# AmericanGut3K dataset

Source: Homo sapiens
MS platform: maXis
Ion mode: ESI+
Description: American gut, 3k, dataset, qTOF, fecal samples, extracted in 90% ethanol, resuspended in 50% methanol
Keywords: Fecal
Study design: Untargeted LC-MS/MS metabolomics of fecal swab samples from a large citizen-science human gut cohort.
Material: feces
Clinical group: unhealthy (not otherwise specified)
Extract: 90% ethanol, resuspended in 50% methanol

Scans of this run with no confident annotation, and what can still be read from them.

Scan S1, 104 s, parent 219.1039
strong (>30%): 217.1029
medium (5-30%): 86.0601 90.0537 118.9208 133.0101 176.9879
Small ions: 90.0537 C3H8NO2+.

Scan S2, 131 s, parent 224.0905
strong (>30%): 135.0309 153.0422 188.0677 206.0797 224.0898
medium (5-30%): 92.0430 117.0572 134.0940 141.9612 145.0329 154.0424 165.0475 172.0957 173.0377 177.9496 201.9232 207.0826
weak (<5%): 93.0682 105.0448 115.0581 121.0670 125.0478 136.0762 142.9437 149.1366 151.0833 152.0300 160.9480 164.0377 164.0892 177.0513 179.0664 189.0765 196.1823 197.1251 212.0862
The ion is C11H14NO4+. A better scan would help confirm this.

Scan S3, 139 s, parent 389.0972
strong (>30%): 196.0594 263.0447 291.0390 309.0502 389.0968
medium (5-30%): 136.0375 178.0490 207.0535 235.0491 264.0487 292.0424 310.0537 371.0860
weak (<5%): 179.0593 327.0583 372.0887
Likely formula C18H16N2O8 ([M+H]+, ion C18H17N2O8+). (p = 0.85).
Annotated peaks: 178.0490 C9H8NO3+; 179.0593 C12H7N2+; 196.0594 C9H10NO4+; 207.0535 C13H7N2O+; 309.0502 C16H9N2O5+; 327.0583 C16H11N2O6+; 371.0860 C18H15N2O7+; 389.0968 C18H17N2O8+ (precursor)

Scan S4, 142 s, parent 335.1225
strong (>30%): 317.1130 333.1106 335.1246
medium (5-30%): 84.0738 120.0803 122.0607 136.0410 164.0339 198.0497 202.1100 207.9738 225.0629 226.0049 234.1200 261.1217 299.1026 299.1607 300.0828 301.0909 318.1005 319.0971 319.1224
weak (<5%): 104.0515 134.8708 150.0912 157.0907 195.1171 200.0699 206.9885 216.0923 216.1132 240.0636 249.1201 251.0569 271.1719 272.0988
Precursor loses H2O + NH3 to 300.0828. Small ions: 150.0912 C9H12NO+, 120.0803 C8H10N+.

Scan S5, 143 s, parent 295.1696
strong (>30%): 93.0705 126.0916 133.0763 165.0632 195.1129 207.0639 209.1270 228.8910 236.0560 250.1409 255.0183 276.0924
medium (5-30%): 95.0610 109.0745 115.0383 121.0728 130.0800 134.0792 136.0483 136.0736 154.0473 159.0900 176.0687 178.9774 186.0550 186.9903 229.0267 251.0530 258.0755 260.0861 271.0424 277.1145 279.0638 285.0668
Unknown.

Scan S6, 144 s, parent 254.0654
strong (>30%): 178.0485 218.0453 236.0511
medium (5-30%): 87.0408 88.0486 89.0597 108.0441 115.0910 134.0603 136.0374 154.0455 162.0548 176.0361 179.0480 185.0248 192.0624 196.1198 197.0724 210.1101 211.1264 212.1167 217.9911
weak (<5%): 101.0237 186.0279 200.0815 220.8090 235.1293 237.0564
Likely formula C11H11NO6 ([M+H]+, ion C11H12NO6+).

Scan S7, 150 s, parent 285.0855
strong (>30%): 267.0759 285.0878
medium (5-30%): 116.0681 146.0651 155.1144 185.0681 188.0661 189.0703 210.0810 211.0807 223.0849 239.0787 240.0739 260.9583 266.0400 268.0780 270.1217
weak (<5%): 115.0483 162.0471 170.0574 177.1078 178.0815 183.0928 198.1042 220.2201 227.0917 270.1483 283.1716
Candidate ion formulas, none certain: C15H13N2O4+ (score 0.62, explains 40%). If right, neutral C15H12N2O4, [M+H]+. Under C15H13N2O4+: fragment formulas: 267.0759 C15H11N2O3+, 239.0787 C14H11N2O2+, 223.0849 C14H11N2O+. Precursor loses CH2O2 to 239.0787.

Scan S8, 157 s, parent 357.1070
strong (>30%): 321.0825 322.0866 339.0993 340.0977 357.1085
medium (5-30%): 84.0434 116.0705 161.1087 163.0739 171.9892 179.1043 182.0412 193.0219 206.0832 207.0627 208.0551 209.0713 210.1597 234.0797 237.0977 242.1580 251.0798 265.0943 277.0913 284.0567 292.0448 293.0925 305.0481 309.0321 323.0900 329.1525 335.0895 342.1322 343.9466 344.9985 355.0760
The ion is C18H17N2O6+. A better scan would help confirm this.

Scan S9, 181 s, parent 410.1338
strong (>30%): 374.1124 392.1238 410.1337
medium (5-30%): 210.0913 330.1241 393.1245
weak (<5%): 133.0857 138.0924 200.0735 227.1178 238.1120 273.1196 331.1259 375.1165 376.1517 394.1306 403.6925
Ion formula probably C21H20N3O6+. (p = 0.60).
Annotated peaks: 210.0913 C14H12NO+; 227.1178 C14H15N2O+; 330.1241 C20H16N3O2+; 374.1124 C21H16N3O4+; 392.1238 C21H18N3O5+; 410.1337 C21H20N3O6+ (precursor)

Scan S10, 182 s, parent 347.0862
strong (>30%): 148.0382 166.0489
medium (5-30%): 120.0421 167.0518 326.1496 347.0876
Not annotated.

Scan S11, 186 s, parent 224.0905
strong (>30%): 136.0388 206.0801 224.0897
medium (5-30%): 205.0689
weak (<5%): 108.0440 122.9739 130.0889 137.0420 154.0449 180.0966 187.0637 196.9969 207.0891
Likely formula C11H13NO4 ([M+H]+, ion C11H14NO4+). A better scan would help confirm this. (p = 0.87).
Structure candidates for C11H13NO4 [M+H]+, most likely first: 5-(butanoylamino)-2-hydroxybenzoic acid, CCCC(=O)Nc1ccc(O)c(C(=O)O)c1 (0.12); 2-hydroxy-5-(2-methylpropanoylamino)benzoic acid, CC(C)C(=O)Nc1ccc(O)c(C(=O)O)c1 (0.03); other (0.85)
Annotated peaks: 108.0440 C6H6NO+; 136.0388 C7H6NO2+; 206.0801 C11H12NO3+; 224.0897 C11H14NO4+ (precursor)

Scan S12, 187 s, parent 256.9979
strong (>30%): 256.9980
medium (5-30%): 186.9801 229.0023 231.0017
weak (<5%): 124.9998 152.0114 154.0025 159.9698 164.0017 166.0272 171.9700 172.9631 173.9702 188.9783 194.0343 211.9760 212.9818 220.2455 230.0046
[M+H]+ of C9H6Cl2N4O; best candidate, uncertain: 3-amino-6-(2,3-dichlorophenyl)-4H-1,2,4-triazin-5-one, Nc1nnc(-c2cccc(Cl)c2Cl)c(=O)[nH]1. A better scan would help confirm this. (p = 0.63).
Structure candidates for C9H6Cl2N4O [M+H]+, most likely first: 3-amino-6-(2,3-dichlorophenyl)-4H-1,2,4-triazin-5-one, Nc1nnc(-c2cccc(Cl)c2Cl)c(=O)[nH]1 (0.63); other (0.37)
Annotated peaks: 159.9698 C6H4Cl2N+; 171.9700 C7H4Cl2N+; 194.0343 C8H7ClN4+•; 211.9760 C8H4Cl2N3+; 229.0023 C8H7Cl2N4+; 256.9980 C9H7Cl2N4O+ (precursor)

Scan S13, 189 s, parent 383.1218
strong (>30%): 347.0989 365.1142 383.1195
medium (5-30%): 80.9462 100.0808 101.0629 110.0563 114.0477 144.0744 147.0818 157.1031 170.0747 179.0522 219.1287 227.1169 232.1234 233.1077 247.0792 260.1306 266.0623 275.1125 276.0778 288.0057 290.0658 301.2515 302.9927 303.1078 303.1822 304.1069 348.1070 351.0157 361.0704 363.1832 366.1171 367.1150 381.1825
Precursor loses 2 H2O to 347.0989.

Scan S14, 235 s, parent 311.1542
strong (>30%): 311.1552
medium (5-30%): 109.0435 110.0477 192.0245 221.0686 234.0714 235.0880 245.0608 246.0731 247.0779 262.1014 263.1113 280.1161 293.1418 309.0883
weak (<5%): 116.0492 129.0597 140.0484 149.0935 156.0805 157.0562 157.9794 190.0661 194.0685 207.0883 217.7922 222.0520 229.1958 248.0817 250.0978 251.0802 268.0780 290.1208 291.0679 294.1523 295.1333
[M+H]+ of C19H19FN2O; best candidate, uncertain: N-desmethyl-citalopram, CNCCCC1(c2ccc(F)cc2)OCc2cc(C#N)ccc21. (p = 0.61).
Structure candidates for C19H19FN2O [M+H]+, most likely first: N-desmethyl-citalopram, CNCCCC1(c2ccc(F)cc2)OCc2cc(C#N)ccc21 (0.61); [C-]#[N+]c1ccc2c(c1)COC2(CCCNC)c1ccc(F)cc1 (0.21); other (0.18)
Annotated peaks: 109.0435 C7H6F+; 140.0484 C10H6N+; 190.0661 C11H9FNO+; 221.0686 C14H9N2O+; 234.0714 C16H9FN+; 247.0779 C17H10FN+•; 262.1014 C18H13FN+; 293.1418 C19H18FN2+; 294.1523 C19H19FN2+•; 295.1333 C19H18FNO+•; 311.1552 C19H20FN2O+ (precursor)

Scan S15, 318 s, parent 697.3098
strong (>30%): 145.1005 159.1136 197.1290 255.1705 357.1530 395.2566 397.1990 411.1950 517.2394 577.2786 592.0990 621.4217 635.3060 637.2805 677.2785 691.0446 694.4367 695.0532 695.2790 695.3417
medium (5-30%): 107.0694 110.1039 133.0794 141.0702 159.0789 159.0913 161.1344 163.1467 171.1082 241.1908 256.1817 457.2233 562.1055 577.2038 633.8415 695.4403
Small ions: 163.1467 C12H19+, 145.1005 C11H13+, 141.0702 C11H9+, 107.0694 C4H11O3+.

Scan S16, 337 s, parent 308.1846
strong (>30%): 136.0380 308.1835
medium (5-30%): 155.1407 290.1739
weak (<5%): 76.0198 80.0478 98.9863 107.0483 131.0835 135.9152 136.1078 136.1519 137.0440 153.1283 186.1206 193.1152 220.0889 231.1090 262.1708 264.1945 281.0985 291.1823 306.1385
Likely formula C17H25NO4 ([M+H]+, ion C17H26NO4+). (p = 0.72).
Structure candidates for C17H25NO4 [M+H]+, most likely first: 5-(decanoylamino)-2-hydroxybenzoic acid, CCCCCCCCCC(=O)Nc1ccc(O)c(C(=O)O)c1 (0.17); 4-(decanoylamino)-2-hydroxybenzoic acid, CCCCCCCCCC(=O)Nc1ccc(C(=O)O)c(O)c1 (0.03); other (0.80)
Annotated peaks: 107.0483 C7H7O+; 136.0380 C7H6NO2+; 264.1945 C16H26NO2+; 290.1739 C17H24NO3+; 308.1835 C17H26NO4+ (precursor)
